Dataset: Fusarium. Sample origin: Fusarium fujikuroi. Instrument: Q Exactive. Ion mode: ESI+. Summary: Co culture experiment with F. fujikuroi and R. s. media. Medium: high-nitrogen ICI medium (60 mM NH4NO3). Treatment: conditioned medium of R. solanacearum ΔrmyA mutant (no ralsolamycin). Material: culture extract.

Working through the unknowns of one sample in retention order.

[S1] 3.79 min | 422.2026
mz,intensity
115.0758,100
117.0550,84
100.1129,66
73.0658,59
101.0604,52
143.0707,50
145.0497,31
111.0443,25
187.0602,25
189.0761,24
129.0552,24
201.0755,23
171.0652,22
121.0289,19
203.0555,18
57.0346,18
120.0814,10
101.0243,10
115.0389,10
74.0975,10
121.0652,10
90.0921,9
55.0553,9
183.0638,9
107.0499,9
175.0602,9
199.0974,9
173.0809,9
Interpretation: Formula candidates: C18H32NO10+ (score 0.67, explains 100%). Assuming C18H32NO10+: peaks explained: 145.0497 C6H9O4+, 117.0550 C5H9O3+, 115.0758 C6H11O2+, 111.0443 C6H7O2+, 101.0604 C5H9O2+, 73.0658 C4H9O+.

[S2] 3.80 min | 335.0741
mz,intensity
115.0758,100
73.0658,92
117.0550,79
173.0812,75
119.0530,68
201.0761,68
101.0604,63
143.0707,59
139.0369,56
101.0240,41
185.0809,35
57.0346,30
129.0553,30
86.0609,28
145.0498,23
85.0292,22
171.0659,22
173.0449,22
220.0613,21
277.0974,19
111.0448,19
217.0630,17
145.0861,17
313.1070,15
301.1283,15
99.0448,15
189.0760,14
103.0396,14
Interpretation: Small ions: 117.0550 C5H9O3+, 111.0448 C6H7O2+, 101.0604 C5H9O2+, 101.0240 C4H5O3+, 86.0609 C4H8NO+, 85.0292 C4H5O2+, 73.0658 C4H9O+, 57.0346 C3H5O+.

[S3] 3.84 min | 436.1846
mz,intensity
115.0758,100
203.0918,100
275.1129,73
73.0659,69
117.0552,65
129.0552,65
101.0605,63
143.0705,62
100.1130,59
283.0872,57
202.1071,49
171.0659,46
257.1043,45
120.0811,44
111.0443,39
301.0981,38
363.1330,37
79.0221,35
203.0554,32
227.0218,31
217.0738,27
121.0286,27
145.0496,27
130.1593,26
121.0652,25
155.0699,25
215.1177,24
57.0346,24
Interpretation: Small ions: 130.1593 C8H20N+, 120.0811 C8H10N+, 117.0552 C5H9O3+, 101.0605 C5H9O2+, 100.1130 C6H14N+, 73.0659 C4H9O+, 57.0346 C3H5O+. Often a marker: 120.0811 (phenylalanine immonium); isomers are possible.

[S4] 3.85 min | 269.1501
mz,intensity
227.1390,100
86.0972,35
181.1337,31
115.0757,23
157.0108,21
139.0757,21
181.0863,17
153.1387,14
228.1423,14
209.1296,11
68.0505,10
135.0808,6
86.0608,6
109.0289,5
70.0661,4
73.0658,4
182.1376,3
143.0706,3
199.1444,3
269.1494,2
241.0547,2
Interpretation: Fragments: 227.1390 C11H19N2O3+, 181.1337 C10H17N2O+, 115.0757 C6H11O2+, 86.0972 C5H12N+. Likely formula C13H20N2O4 ([M+H]+, ion C13H21N2O4+).
Ranked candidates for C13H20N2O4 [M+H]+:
  Nigrosporaamide B, CC(=O)OC1CC2C(=O)NC(CC(C)C)C(=O)N2C1 (0.10)
  not listed (0.90)

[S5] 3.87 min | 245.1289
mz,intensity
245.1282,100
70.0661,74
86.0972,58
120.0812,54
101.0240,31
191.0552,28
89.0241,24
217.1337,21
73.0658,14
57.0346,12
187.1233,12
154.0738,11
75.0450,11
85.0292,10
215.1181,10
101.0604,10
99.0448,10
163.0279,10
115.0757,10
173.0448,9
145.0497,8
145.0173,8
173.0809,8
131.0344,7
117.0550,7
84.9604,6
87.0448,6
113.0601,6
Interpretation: Assigned ions: 120.0812 C8H10N+, 86.0972 C5H12N+, 70.0661 C4H8N+. [M+H]+ of C14H16N2O2; probably cyclo(L-Phe-D-Pro), O=C1NC(Cc2ccccc2)C(=O)N2CCCC12 or a near isomer. Likely class: Carboxylic acids and derivatives.
Ranked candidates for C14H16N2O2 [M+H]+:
  cyclo(L-Phe-D-Pro), O=C1NC(Cc2ccccc2)C(=O)N2CCCC12 (0.76)
  O=C1NC(=O)C(Cc2ccccc2)N2CCCC12 (0.04)
  not listed (0.20)

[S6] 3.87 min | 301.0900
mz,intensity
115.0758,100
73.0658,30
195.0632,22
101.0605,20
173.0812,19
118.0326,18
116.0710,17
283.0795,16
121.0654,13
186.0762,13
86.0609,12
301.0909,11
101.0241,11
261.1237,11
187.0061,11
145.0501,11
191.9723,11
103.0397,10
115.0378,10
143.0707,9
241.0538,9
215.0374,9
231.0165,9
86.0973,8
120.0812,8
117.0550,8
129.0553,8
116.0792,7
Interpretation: Mass differences fit H2O to 283.0795. Small ions: 120.0812 C8H10N+, 116.0710 C5H10NO2+, 103.0397 C4H7O3+, 101.0605 C5H9O2+, 101.0241 C4H5O3+, 86.0973 C5H12N+, 86.0609 C4H8NO+, 73.0658 C4H9O+.

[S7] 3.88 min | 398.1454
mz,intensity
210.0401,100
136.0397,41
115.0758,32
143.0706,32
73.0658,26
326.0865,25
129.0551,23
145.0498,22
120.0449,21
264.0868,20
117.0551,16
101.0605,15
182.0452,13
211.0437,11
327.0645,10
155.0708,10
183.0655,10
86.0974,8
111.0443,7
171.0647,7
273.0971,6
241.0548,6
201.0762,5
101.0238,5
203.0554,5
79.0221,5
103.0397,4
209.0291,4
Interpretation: Peaks explained: 210.0401 C9H8NO5+, 136.0397 C7H6NO2+, 115.0758 C6H11O2+. Tentative composition C18H24NO9+.

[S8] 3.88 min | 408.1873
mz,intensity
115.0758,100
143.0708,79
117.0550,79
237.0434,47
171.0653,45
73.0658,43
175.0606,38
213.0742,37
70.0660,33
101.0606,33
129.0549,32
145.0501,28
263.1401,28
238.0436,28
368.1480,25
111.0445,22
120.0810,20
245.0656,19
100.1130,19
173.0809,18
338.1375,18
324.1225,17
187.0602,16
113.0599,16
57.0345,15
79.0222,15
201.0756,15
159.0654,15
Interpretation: Small ions: 120.0810 C8H10N+, 117.0550 C5H9O3+, 101.0606 C5H9O2+, 100.1130 C6H14N+, 73.0658 C4H9O+, 70.0660 C4H8N+, 57.0345 C3H5O+. Often a marker: 120.0810 (phenylalanine immonium), 70.0660 (proline immonium); isomers are possible.

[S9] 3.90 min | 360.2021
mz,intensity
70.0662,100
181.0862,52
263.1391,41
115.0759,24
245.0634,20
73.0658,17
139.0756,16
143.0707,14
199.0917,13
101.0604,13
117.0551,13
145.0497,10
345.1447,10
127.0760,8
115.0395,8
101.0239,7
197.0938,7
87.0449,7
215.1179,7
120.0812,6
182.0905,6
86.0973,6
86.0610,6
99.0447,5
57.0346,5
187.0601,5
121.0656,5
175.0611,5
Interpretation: Formula candidates: C17H30NO7+ (score 0.56, explains 80%). Assuming C17H30NO7+: assigned ions: 181.0862 C10H13O3+, 115.0759 C6H11O2+.

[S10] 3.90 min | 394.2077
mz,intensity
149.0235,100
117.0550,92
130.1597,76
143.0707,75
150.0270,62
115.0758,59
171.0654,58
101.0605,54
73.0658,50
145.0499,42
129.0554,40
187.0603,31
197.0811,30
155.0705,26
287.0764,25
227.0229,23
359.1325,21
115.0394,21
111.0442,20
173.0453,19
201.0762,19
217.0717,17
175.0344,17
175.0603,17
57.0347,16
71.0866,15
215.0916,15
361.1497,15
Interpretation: Small ions: 130.1597 C8H20N+, 129.0554 C6H9O3+, 117.0550 C5H9O3+, 115.0394 C5H7O3+, 101.0605 C5H9O2+, 73.0658 C4H9O+, 71.0866 C5H11+, 57.0347 C3H5O+.

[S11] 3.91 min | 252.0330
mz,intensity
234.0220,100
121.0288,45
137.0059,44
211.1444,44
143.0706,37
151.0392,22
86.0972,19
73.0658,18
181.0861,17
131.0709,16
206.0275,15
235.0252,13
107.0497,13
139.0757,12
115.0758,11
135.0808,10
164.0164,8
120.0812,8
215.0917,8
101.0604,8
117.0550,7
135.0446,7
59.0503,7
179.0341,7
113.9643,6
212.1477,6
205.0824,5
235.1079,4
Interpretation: Formula candidates: C11H10NO4S+ (score 0.17, explains 54%). Mass differences fit CH2O2 to 206.0275.

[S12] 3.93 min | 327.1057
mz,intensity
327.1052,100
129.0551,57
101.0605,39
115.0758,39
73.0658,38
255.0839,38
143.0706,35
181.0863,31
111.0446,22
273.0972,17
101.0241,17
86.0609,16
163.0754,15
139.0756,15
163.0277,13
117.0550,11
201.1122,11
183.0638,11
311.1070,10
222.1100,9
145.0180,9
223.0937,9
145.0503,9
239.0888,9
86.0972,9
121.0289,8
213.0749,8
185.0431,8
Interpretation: Small ions: 117.0550 C5H9O3+, 101.0605 C5H9O2+, 101.0241 C4H5O3+, 86.0972 C5H12N+, 86.0609 C4H8NO+, 73.0658 C4H9O+.

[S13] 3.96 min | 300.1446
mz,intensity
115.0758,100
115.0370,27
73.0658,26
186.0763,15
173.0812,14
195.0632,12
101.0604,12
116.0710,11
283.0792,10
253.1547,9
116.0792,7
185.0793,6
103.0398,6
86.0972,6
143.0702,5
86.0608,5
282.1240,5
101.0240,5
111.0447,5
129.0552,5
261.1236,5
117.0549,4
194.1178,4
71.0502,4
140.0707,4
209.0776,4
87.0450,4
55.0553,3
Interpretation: Main product ions: 186.0763 C8H12NO4+, 115.0758 C6H11O2+, 73.0658 C4H9O+. Tentative composition C14H22NO6+.

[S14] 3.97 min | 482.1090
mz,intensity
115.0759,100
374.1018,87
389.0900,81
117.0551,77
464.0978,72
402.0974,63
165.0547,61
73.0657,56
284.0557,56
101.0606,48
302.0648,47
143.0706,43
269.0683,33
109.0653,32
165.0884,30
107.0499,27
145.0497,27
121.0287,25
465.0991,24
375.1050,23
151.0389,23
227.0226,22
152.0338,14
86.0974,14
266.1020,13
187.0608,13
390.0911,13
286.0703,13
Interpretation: Formula candidates: C24H20NO10+ (score 0.75, explains 89%); C16H24N3O12S+ (score 0.12, explains 96%). Assuming C24H20NO10+: peaks explained: 374.1018 C22H16NO5+, 115.0759 C6H11O2+.

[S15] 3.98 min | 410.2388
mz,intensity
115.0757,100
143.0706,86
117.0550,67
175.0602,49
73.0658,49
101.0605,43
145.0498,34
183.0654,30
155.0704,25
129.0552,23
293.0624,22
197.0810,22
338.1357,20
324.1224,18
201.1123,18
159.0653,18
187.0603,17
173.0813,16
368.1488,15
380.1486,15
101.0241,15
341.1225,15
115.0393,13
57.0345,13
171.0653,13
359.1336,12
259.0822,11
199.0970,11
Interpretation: Formula candidates: C18H36NO9+ (score 0.53, explains 81%). The first would be C18H32O9 as [M+NH4]+. Assuming C18H36NO9+: main product ions: 175.0602 C7H11O5+, 117.0550 C5H9O3+, 115.0757 C6H11O2+, 73.0658 C4H9O+.

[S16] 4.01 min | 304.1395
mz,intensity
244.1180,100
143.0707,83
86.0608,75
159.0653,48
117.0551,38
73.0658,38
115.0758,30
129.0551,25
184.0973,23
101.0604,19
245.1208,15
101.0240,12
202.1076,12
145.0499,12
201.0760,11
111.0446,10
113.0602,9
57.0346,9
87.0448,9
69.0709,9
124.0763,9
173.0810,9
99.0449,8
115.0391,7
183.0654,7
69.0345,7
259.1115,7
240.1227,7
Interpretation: Formula candidates: C13H22NO7+ (score 0.80, explains 96%). Assuming C13H22NO7+: peaks explained: 244.1180 C11H18NO5+, 159.0653 C7H11O4+. Mass differences fit C8H13NO5 to 101.0604.

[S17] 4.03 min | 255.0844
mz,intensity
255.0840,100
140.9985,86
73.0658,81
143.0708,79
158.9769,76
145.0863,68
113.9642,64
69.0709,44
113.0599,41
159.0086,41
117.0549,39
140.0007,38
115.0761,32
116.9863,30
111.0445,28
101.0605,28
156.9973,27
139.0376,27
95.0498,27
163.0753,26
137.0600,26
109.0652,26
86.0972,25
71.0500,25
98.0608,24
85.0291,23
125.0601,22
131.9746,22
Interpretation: Small ions: 117.0549 C5H9O3+, 101.0605 C5H9O2+, 98.0608 C5H8NO+, 85.0291 C4H5O2+, 73.0658 C4H9O+, 71.0500 C4H7O+, 69.0709 C5H9+.

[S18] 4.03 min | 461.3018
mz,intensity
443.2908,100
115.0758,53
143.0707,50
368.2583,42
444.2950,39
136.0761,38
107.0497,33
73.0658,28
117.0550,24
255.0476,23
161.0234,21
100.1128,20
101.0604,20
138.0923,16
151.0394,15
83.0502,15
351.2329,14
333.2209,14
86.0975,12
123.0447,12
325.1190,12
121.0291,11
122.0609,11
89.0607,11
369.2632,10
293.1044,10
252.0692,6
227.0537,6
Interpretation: Formula candidates: C26H41N2O5+ (score 0.68, explains 89%). The first would be C26H40N2O5 as [M+H]+. Assuming C26H41N2O5+: assigned ions: 443.2908 C26H39N2O4+, 368.2583 C24H34NO2+, 136.0761 C8H10NO+, 115.0758 C6H11O2+, 107.0497 C7H7O+, 73.0658 C4H9O+.

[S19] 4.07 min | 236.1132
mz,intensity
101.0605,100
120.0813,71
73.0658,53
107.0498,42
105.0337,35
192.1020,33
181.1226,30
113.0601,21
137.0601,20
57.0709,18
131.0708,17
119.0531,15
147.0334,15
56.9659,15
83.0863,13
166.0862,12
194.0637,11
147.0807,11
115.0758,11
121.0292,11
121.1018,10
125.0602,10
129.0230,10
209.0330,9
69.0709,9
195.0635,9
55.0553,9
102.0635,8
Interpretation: Tentative composition C9H18NO6+. The call may need more than this one scan.
